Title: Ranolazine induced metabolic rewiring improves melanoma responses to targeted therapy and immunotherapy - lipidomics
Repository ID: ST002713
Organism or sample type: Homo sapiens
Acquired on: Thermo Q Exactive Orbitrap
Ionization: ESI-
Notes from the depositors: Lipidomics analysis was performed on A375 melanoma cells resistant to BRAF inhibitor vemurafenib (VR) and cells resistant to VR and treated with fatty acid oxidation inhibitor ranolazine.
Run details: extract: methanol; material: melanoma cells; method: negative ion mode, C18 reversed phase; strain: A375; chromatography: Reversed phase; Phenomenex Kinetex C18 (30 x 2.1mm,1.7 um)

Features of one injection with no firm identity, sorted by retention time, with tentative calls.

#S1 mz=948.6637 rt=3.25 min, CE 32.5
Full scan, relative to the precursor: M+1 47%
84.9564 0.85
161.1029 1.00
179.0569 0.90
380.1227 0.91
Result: Ion formula probably C50H94NO15-. Some main peaks are unassigned, so the spectrum may be mixed.

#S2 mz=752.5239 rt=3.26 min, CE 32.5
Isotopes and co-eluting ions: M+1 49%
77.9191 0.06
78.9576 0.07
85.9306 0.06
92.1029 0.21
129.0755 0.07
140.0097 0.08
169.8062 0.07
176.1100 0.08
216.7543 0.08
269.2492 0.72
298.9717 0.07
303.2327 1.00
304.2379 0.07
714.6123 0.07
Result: C42H75NO8P-; most likely C42H76NO8P as [M-H]-. No structure assigned. Likely class: Glycerophospholipids. This scan alone may not settle the call. Confidence 0.93.
Fragment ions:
303.2327 C20H31O2-

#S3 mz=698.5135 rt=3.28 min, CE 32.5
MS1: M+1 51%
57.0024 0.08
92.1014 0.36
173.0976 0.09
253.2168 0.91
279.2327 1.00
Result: Ion formula probably C39H73NO7P-. Likely class: Glycerophospholipids. Confidence 0.68.
Fragment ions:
173.0976 C12H13O-
253.2168 C16H29O2-
279.2327 C18H31O2-

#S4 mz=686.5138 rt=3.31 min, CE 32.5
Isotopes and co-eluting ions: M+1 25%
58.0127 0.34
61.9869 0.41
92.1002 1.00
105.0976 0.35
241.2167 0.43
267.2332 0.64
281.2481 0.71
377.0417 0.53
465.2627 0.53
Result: Ion formula probably C38H73NO7P-.

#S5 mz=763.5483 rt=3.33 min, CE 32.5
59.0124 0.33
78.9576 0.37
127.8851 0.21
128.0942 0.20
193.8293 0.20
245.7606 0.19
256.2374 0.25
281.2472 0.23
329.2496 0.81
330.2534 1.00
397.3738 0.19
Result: Ion formula probably C44H77NO7P-. What was isolated is the M+1 isotope of that ion.

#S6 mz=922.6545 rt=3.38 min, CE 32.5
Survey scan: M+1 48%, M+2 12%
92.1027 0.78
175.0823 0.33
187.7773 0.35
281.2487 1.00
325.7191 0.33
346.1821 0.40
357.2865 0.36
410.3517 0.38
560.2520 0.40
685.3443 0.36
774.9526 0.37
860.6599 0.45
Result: Likely the lipid PE 46:5 (C51H92NO8P, [M+HCOO]-). Some main peaks are unassigned, so the spectrum may be mixed.

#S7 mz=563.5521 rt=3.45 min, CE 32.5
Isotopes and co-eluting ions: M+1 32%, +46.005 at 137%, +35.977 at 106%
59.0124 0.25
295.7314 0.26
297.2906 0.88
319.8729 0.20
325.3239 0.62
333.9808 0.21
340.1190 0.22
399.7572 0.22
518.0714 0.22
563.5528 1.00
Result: Ion formula probably C36H71N2O2-. This ion alone may not settle the call.

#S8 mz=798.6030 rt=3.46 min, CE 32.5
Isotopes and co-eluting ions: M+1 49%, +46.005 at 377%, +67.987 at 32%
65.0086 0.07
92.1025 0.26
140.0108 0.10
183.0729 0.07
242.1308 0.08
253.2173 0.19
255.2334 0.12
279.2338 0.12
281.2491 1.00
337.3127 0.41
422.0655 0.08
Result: Ion formula C45H85NO8P-; adduct and structure open.
